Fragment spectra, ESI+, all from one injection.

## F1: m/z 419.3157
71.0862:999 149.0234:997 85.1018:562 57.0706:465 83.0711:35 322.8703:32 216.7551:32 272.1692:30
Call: Ion C26H43O4+, likely [M+H]+ of C26H42O4; structure open. Confidence 0.98. Retention 14.9 min.
Chance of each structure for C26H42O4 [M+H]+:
- Diisononyl phthalate, CC(C)CCCCCCOC(=O)c1ccccc1C(=O)OCCCCCCC(C)C: 30%
- Bis(3,5,5-trimethylhexyl) phthalate, CC(CCOC(=O)c1ccccc1C(=O)OCCC(C)CC(C)(C)C)CC(C)(C)C: 5%
- bis(2,4-dimethylheptyl) benzene-1,2-dicarboxylate, CCCC(C)CC(C)COC(=O)c1ccccc1C(=O)OCC(C)CC(C)CCC: 3%
- something else: 62%
Annotated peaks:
- 57.0706 C4H9+
- 71.0862 C5H11+
- 85.1018 C6H13+
- 149.0234 C8H5O3+

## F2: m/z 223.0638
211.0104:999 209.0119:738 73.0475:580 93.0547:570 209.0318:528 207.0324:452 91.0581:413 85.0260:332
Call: Likely siloxane background ion. A better scan would help confirm this. Confidence 0.93. Retention 14.9 min.

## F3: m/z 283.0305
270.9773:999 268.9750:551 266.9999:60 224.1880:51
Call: Likely inorganic or metal-containing ion. Confidence 0.80. Retention 15.0 min.

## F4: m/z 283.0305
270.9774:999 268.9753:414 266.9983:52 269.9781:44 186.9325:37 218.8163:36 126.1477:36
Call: Likely inorganic or metal-containing ion. Confidence 0.80. Retention 15.0 min.

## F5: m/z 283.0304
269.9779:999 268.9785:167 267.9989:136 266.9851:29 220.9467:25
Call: Likely inorganic or metal-containing ion. A better scan would help confirm this. Confidence 0.78. Retention 15.0 min.

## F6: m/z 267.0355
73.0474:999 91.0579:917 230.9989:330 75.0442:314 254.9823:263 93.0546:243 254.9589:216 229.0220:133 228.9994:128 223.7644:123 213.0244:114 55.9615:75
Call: Likely metal adduct ion. Confidence 0.97. Retention 15.0 min.

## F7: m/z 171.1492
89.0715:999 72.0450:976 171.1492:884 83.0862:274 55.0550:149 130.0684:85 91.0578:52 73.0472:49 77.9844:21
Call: Ion C9H19N2O+, likely [M+H]+ of C9H18N2O; structure open. Confidence 0.90. Retention 15.0 min.
Chance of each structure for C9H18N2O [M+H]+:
- 3-Cyclohexyl-1,1-dimethylurea, CN(C)C(=O)NC1CCCCC1: 15%
- something else: 85%
Annotated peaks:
- 55.0550 C4H7+ (C5H12N2O lost)
- 72.0450 C3H6NO+ (C6H13N lost)
- 83.0862 C6H11+ (C3H8N2O lost)
- 89.0715 C3H9N2O+ (C6H10 lost)
- 171.1492 C9H19N2O+ precursor

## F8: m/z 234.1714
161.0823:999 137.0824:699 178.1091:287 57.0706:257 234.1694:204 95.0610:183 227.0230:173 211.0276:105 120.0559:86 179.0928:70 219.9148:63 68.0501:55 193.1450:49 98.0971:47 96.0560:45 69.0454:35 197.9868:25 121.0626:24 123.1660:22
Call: Ion C12H20N5+, likely [M+H]+ of C12H19N5; structure open. Confidence 0.75. Retention 15.0 min.
Annotated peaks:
- 57.0706 C4H9+ (C8H11N5 lost)
- 68.0501 C4H6N+ (C8H14N4 lost)
- 95.0610 C5H7N2+ (C7H13N3 lost)
- 96.0560 C4H6N3+ (C8H14N2 lost)
- 98.0971 C6H12N+ (C6H8N4 lost)
- 120.0559 C6H6N3+ (C6H14N2 lost)
- 137.0824 C6H9N4+ (C6H11N lost)
- 161.0823 C8H9N4+ (C4H11N lost)
- 178.1091 C8H12N5+ (C4H8 lost)
- 193.1450 C10H17N4+ (C2H3N lost)
- 234.1694 C12H20N5+ precursor

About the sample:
Instrument: Q Exactive HF
Preparation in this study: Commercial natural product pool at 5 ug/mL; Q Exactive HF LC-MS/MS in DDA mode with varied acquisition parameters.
Method: DDA, monoisotopic selection off
Dose: 5 ug/mL
Material: commercial natural products pool
Dataset: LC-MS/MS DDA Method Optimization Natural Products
Keywords: Natural compounds, Parameters, DDA
